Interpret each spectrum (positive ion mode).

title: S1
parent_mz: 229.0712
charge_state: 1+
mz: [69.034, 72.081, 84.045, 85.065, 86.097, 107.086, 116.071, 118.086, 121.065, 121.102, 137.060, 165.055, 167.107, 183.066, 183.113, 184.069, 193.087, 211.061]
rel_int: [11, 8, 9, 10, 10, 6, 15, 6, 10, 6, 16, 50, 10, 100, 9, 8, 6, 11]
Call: Mass differences fit H2O to 211.061, CH2O2 to 183.066, CH2O2 + H2O to 165.055. Low-mass fragments fit 121.065 C8H9O+, 85.065 C5H9O+, 84.045 C4H6NO+, 69.034 C4H5O+. Retention 1.7 min.

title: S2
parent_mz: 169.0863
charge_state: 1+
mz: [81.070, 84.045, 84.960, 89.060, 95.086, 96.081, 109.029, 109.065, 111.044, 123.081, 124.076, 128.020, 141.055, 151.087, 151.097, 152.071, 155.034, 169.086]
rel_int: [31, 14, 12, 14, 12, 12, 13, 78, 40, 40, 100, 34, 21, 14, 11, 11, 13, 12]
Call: The ion is C9H13O3+. A better scan would help confirm this. Retention 1.7 min.
Annotated peaks: m/z 81.070 C6H9+; m/z 89.060 C4H9O2+; m/z 95.086 C7H11+; m/z 109.029 C6H5O2+; m/z 109.065 C7H9O+; m/z 111.044 C6H7O2+; m/z 123.081 C8H11O+; m/z 141.055 C7H9O3+; m/z 169.086 C9H13O3+ (precursor)
Ranked candidates for C9H12O3 [M+H]+: methylhexahydrophthalic anhydride, CC12CCCCC1C(=O)OC2=O, p=17%; Salinilactone E, CC(C)C(=O)C12CC1COC2=O, p=5%; CC12CCC(=O)C1CC(=O)OC2, p=4%; something else, p=74%

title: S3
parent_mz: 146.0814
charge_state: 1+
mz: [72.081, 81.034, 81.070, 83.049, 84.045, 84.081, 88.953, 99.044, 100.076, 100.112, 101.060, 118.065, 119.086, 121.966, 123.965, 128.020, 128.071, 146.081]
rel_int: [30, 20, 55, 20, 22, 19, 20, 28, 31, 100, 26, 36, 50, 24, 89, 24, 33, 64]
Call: Mass differences fit H2O to 128.071, CH3NO to 101.060, CH2O2 to 100.076, C2H2O3 to 72.081. Low-mass fragments fit 128.071 C6H10NO2+, 101.060 C5H9O2+, 100.076 C5H10NO+, 99.044 C5H7O2+, 84.081 C5H10N+, 84.045 C4H6NO+, 83.049 C5H7O+, 81.070 C6H9+, 72.081 C4H10N+. Commonly read as 84.081 (lysine or pipecolate immonium), 84.045 (glutamate or glutamine fragment), though other structures fit. Retention 1.7 min.

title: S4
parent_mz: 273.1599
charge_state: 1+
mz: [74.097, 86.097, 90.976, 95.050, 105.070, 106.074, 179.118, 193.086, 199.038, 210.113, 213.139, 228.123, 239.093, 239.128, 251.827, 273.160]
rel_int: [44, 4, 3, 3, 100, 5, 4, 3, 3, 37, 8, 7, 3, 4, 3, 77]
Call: Tentative composition C16H21N2O2+. A better scan would help confirm this. Retention 1.8 min.
Annotated peaks: m/z 74.097 C4H12N+; m/z 86.097 C5H12N+; m/z 105.070 C8H9+; m/z 179.118 C10H15N2O+; m/z 213.139 C14H17N2+; m/z 273.160 C16H21N2O2+ (precursor)

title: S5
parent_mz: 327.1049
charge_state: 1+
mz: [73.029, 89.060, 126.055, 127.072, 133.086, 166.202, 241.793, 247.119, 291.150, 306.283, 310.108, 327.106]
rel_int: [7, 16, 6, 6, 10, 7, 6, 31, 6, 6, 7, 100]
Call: Low-mass fragments fit 133.086 C6H13O3+, 126.055 C6H8NO2+, 89.060 C4H9O2+, 73.029 C3H5O2+. Commonly read as 133.086 (polyethylene glycol unit), 89.060 (polyethylene glycol unit), though other structures fit. Retention 1.9 min.

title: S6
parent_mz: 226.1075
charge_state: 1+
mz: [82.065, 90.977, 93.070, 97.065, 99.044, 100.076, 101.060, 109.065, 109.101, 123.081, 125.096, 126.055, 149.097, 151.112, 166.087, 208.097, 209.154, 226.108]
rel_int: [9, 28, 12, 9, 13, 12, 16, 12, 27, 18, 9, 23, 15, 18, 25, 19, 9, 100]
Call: Likely formula C11H15NO4 ([M+H]+, ion C11H16NO4+). Retention 1.9 min.
Annotated peaks: m/z 82.065 C5H8N+; m/z 93.070 C7H9+; m/z 97.065 C6H9O+; m/z 99.044 C5H7O2+; m/z 100.076 C5H10NO+; m/z 101.060 C5H9O2+; m/z 109.065 C7H9O+; m/z 109.101 C8H13+; m/z 123.081 C8H11O+; m/z 125.096 C8H13O+; m/z 126.055 C6H8NO2+; m/z 149.097 C10H13O+; m/z 151.112 C10H15O+; m/z 166.087 C9H12NO2+; m/z 208.097 C11H14NO3+; m/z 226.108 C11H16NO4+ (precursor)

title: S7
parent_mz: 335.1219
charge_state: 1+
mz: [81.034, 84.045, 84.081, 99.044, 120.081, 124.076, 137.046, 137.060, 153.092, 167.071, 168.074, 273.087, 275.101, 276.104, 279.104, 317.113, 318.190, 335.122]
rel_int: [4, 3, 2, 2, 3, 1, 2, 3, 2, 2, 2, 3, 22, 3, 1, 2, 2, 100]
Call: Tentative composition C14H20N2NaO6+. A better scan would help confirm this. Retention 2.0 min.
Annotated peaks: m/z 81.034 C5H5O+; m/z 84.045 C4H6NO+; m/z 84.081 C5H10N+; m/z 99.044 C5H7O2+; m/z 120.081 C8H10N+; m/z 124.076 C7H10NO+; m/z 137.060 C8H9O2+; m/z 153.092 C9H13O2+; m/z 167.071 C9H11O3+; m/z 275.101 C12H16N2NaO4+; m/z 335.122 C14H20N2NaO6+ (precursor)

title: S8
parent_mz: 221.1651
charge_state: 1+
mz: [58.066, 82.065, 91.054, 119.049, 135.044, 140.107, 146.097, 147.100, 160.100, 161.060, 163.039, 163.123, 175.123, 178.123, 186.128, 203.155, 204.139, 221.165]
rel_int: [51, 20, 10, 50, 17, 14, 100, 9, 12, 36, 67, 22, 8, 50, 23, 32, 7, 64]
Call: Likely formula C13H20N2O ([M+H]+, ion C13H21N2O+). Retention 2.0 min.
Annotated peaks: m/z 58.066 C3H8N+; m/z 82.065 C5H8N+; m/z 91.054 C7H7+; m/z 119.049 C8H7O+; m/z 140.107 C8H14NO+; m/z 146.097 C10H12N+; m/z 160.100 C10H12N2+•; m/z 163.123 C10H15N2+; m/z 175.123 C11H15N2+; m/z 178.123 C11H16NO+; m/z 186.128 C13H16N+; m/z 203.155 C13H19N2+; m/z 204.139 C13H18NO+; m/z 221.165 C13H21N2O+ (precursor)

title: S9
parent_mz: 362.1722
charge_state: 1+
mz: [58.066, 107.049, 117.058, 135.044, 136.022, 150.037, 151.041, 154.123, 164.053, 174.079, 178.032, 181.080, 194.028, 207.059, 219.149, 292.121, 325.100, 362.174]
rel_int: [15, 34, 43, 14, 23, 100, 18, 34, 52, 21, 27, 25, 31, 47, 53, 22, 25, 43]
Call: Low-mass fragments fit 154.123 C9H16NO+, 107.049 C7H7O+, 58.066 C3H8N+. Retention 2.1 min.

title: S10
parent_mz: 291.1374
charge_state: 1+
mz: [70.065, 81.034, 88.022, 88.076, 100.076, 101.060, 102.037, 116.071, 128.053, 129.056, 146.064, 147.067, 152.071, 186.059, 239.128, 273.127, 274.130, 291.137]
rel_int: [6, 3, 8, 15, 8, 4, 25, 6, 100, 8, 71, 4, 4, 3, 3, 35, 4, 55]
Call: Likely formula C12H22N2O4S ([M+H]+, ion C12H23N2O4S+). A better scan would help confirm this. Retention 2.1 min.
Annotated peaks: m/z 70.065 C4H8N+; m/z 88.022 C3H6NS+; m/z 88.076 C4H10NO+; m/z 100.076 C5H10NO+; m/z 102.037 C4H8NS+; m/z 116.071 C5H10NO2+; m/z 128.053 C6H10NS+; m/z 146.064 C6H12NOS+; m/z 152.071 C8H10NO2+; m/z 273.127 C12H21N2O3S+; m/z 291.137 C12H23N2O4S+ (precursor)

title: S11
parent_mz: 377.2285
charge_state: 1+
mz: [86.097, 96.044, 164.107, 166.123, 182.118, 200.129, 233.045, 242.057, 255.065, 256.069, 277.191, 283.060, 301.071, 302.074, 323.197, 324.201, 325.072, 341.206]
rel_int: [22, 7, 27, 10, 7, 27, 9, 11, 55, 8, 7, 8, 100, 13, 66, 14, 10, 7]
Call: Mass differences fit 3 H2O to 323.197. Low-mass fragments fit 166.123 C10H16NO+, 164.107 C10H14NO+, 96.044 C5H6NO+, 86.097 C5H12N+. Commonly read as 86.097 (leucine or isoleucine immonium), though other structures fit. Retention 2.2 min.

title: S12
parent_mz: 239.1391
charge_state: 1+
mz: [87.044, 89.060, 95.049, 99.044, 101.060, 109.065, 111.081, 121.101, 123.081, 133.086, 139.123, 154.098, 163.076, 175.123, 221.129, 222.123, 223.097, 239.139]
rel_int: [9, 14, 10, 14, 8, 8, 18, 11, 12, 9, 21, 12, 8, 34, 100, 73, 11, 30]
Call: Tentative composition C12H19N2O3+. Retention 2.3 min.
Annotated peaks: m/z 87.044 C4H7O2+; m/z 95.049 C6H7O+; m/z 99.044 C5H7O2+; m/z 101.060 C5H9O2+; m/z 109.065 C7H9O+; m/z 111.081 C7H11O+; m/z 121.101 C9H13+; m/z 123.081 C8H11O+; m/z 139.123 C8H15N2+; m/z 163.076 C10H11O2+; m/z 175.123 C11H15N2+; m/z 221.129 C12H17N2O2+; m/z 239.139 C12H19N2O3+ (precursor)

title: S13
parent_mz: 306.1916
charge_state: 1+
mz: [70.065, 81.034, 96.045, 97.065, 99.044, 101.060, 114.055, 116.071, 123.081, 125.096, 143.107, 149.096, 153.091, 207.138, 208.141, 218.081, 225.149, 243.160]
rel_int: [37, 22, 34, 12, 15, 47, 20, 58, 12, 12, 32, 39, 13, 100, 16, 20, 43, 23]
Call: Tentative composition C14H28NO6+. Retention 2.5 min.
Annotated peaks: m/z 81.034 C5H5O+; m/z 97.065 C6H9O+; m/z 99.044 C5H7O2+; m/z 101.060 C5H9O2+; m/z 123.081 C8H11O+; m/z 125.096 C8H13O+; m/z 143.107 C8H15O2+; m/z 149.096 C10H13O+; m/z 153.091 C9H13O2+; m/z 207.138 C13H19O2+; m/z 225.149 C13H21O3+; m/z 243.160 C13H23O4+

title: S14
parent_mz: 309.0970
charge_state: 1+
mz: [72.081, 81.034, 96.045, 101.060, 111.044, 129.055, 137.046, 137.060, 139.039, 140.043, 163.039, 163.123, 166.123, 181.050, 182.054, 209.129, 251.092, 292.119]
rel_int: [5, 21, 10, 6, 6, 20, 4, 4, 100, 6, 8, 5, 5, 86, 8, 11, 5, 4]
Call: Tentative composition C15H17O7+. Retention 2.5 min.
Annotated peaks: m/z 81.034 C5H5O+; m/z 101.060 C5H9O2+; m/z 111.044 C6H7O2+; m/z 129.055 C6H9O3+; m/z 137.060 C8H9O2+; m/z 139.039 C7H7O3+; m/z 163.039 C9H7O3+; m/z 181.050 C9H9O4+; m/z 251.092 C13H15O5+

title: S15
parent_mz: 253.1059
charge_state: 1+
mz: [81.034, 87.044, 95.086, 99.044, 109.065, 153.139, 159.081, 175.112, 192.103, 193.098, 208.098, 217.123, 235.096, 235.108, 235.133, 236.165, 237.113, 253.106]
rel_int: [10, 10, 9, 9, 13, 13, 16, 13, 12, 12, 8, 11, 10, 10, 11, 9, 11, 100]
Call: Tentative composition C11H18NaO5+. This ion alone may not settle the call. Retention 2.5 min.

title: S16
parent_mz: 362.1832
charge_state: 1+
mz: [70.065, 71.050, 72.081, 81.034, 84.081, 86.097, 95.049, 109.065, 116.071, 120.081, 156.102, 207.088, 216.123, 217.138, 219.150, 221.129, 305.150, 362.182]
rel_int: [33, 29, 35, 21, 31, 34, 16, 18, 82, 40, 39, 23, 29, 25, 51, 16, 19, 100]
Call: Low-mass fragments fit 156.102 C8H14NO2+, 120.081 C8H10N+, 116.071 C5H10NO2+, 109.065 C7H9O+, 95.049 C6H7O+, 86.097 C5H12N+, 84.081 C5H10N+, 81.034 C5H5O+, 72.081 C4H10N+, 71.050 C4H7O+, 70.065 C4H8N+. Commonly read as 120.081 (phenylalanine immonium), 86.097 (leucine or isoleucine immonium), 84.081 (lysine or pipecolate immonium), though other structures fit. Retention 2.5 min.

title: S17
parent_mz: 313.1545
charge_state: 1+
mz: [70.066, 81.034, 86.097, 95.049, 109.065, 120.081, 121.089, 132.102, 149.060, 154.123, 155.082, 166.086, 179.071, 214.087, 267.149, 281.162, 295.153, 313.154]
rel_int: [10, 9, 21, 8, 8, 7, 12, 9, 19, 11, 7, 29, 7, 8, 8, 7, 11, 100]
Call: Tentative composition C18H21N2O3+. Retention 2.5 min.
Annotated peaks: m/z 70.066 C4H8N+; m/z 81.034 C5H5O+; m/z 86.097 C5H12N+; m/z 95.049 C6H7O+; m/z 109.065 C7H9O+; m/z 120.081 C8H10N+; m/z 121.089 C8H11N+•; m/z 132.102 C6H14NO2+; m/z 149.060 C9H9O2+; m/z 154.123 C9H16NO+; m/z 155.082 C7H11N2O2+; m/z 166.086 C9H12NO2+; m/z 179.071 C10H11O3+; m/z 214.087 C13H12NO2+; m/z 267.149 C17H19N2O+; m/z 313.154 C18H21N2O3+ (precursor)

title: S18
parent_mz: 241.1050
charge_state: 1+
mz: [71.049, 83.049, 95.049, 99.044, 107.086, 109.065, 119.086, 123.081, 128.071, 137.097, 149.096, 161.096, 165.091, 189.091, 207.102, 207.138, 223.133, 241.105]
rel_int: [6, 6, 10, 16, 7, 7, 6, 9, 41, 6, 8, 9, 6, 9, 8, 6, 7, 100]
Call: Likely formula C10H18O5 ([M+Na]+, ion C10H18NaO5+). This ion alone may not settle the call. Retention 2.6 min.
Annotated peaks: m/z 71.049 C4H7O+; m/z 83.049 C5H7O+; m/z 95.049 C6H7O+; m/z 99.044 C5H7O2+; m/z 107.086 C8H11+; m/z 109.065 C7H9O+; m/z 119.086 C9H11+; m/z 123.081 C8H11O+; m/z 137.097 C9H13O+; m/z 149.096 C10H13O+; m/z 165.091 C10H13O2+; m/z 241.105 C10H18NaO5+ (precursor)

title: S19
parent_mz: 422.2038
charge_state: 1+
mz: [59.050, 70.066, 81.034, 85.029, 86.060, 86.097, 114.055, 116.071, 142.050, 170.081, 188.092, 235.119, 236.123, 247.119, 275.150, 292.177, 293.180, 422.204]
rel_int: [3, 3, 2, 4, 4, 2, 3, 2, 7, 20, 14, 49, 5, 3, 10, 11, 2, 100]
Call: Tentatively COc1cc2nc(N(C)CCCNC(=O)C(O)CCC(=O)O)nc(N)c2cc1OC (C19H27N5O6, [M+H]+). Likely class: Fatty Acyls. Retention 2.7 min.
Annotated peaks: m/z 59.050 C3H7O+; m/z 70.066 C4H8N+; m/z 81.034 C5H5O+; m/z 85.029 C4H5O2+; m/z 86.060 C4H8NO+; m/z 86.097 C5H12N+; m/z 114.055 C5H8NO2+; m/z 116.071 C5H10NO2+; m/z 142.050 C6H8NO3+; m/z 170.081 C8H12NO3+; m/z 188.092 C8H14NO4+; m/z 235.119 C11H15N4O2+; m/z 422.204 C19H28N5O6+ (precursor)
Ranked candidates for C19H27N5O6 [M+H]+: COc1cc2nc(N(C)CCCNC(=O)C(O)CCC(=O)O)nc(N)c2cc1OC, p=52%; something else, p=48%

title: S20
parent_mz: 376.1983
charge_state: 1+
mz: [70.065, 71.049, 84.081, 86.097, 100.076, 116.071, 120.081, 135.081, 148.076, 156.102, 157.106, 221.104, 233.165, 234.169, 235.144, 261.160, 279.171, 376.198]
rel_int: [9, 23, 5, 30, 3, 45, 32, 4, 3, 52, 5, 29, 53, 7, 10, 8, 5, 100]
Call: Low-mass fragments fit 156.102 C8H14NO2+, 135.081 C9H11O+, 120.081 C8H10N+, 116.071 C5H10NO2+, 100.076 C5H10NO+, 86.097 C5H12N+, 84.081 C5H10N+, 71.049 C4H7O+, 70.065 C4H8N+. Commonly read as 120.081 (phenylalanine immonium), 86.097 (leucine or isoleucine immonium), 70.065 (proline immonium), though other structures fit. Retention 2.7 min.

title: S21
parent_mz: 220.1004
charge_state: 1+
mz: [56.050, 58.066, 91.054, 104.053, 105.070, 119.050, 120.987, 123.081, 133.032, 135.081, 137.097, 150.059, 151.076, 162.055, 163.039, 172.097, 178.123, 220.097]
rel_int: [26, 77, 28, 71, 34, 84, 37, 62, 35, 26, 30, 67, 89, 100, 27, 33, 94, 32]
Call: Likely formula C9H17NO3S ([M+H]+, ion C9H18NO3S+). Likely class: Carboxylic acids and derivatives. A better scan would help confirm this. Retention 2.7 min.
Annotated peaks: m/z 56.050 C3H6N+; m/z 58.066 C3H8N+; m/z 91.054 C7H7+; m/z 104.053 C4H10NS+; m/z 105.070 C8H9+; m/z 119.050 C8H7O+; m/z 123.081 C8H11O+; m/z 133.032 C5H9O2S+; m/z 135.081 C9H11O+; m/z 137.097 C9H13O+; m/z 150.059 C5H12NO2S+; m/z 151.076 C9H11O2+; m/z 172.097 C8H14NO3+

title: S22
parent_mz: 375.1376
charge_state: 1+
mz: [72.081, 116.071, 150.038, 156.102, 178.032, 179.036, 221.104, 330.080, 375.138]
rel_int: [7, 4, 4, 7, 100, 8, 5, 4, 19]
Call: Likely formula C19H22N2O4S ([M+H]+, ion C19H23N2O4S+). Retention 2.7 min.
Annotated peaks: m/z 72.081 C4H10N+; m/z 150.038 C8H8NS+; m/z 156.102 C8H14NO2+; m/z 178.032 C9H8NOS+; m/z 375.138 C19H23N2O4S+ (precursor)
Ranked candidates for C19H22N2O4S [M+H]+: CN(C)CCN1C(=O)C(O)C(c2ccc(O)c(O)c2)Sc2ccccc21 (in silico), p=13%; CN(C)CCN1C(=O)C(O)C(c2ccc(O)cc2O)Sc2ccccc21 (in silico), p=3%; CC(=O)OC1C(=O)N(CCN(C)C)c2ccccc2SC1c1ccco1 (in silico), p=3%; something else, p=81%

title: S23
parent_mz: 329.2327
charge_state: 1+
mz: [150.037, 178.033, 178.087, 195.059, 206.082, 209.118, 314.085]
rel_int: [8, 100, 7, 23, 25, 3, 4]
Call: Tentative composition C18H33O5+. A better scan would help confirm this. Some main peaks are unassigned, so the spectrum may be mixed. Retention 2.8 min.

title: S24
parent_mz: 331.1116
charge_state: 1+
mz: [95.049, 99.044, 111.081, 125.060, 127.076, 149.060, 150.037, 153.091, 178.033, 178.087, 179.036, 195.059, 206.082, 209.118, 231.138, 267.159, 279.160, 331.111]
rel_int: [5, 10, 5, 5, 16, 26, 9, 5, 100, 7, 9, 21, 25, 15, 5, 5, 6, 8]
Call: Tentative composition C17H19N2O3S+. Retention 2.8 min.
Annotated peaks: m/z 95.049 C6H7O+; m/z 99.044 C5H7O2+; m/z 111.081 C7H11O+; m/z 125.060 C7H9O2+; m/z 127.076 C7H11O2+; m/z 149.060 C9H9O2+; m/z 150.037 C8H8NS+; m/z 153.091 C9H13O2+; m/z 178.033 C9H8NOS+; m/z 178.087 C10H12NO2+; m/z 195.059 C9H11N2OS+; m/z 206.082 C11H12NO3+; m/z 231.138 C15H19O2+; m/z 331.111 C17H19N2O3S+ (precursor)

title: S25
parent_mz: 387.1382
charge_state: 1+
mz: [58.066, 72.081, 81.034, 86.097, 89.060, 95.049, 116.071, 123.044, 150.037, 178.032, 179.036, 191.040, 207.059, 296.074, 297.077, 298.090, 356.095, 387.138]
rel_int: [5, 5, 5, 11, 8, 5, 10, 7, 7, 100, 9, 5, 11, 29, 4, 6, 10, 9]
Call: Likely CNCCN1C(=O)C(OC(C)=O)C(c2ccc(O)cc2)Sc2ccccc21 (C20H22N2O4S, [M+H]+). Likely class: Benzothiazepines. Retention 2.8 min.
Annotated peaks: m/z 58.066 C3H8N+; m/z 72.081 C4H10N+; m/z 81.034 C5H5O+; m/z 86.097 C5H12N+; m/z 95.049 C6H7O+ (*c1ccc(O)cc1); m/z 116.071 C5H10NO2+; m/z 123.044 C7H7O2+; m/z 150.037 C8H8NS+; m/z 178.032 C9H8NOS+; m/z 207.059 C10H11N2OS+; m/z 296.074 C17H14NO2S+; m/z 298.090 C17H16NO2S+; m/z 356.095 C19H18NO4S+; m/z 387.138 C20H23N2O4S+ (precursor)
Ranked candidates for C20H22N2O4S [M+H]+: CNCCN1C(=O)C(OC(C)=O)C(c2ccc(O)cc2)Sc2ccccc21, p=71%; something else, p=29%

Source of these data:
Organism: Homo sapiens
Acquired on: Q Exactive
Study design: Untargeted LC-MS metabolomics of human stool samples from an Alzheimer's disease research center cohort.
This injection: material: stool
Title: U19 Stanford ADRC Samples
Keywords: metabolomics, stool samples
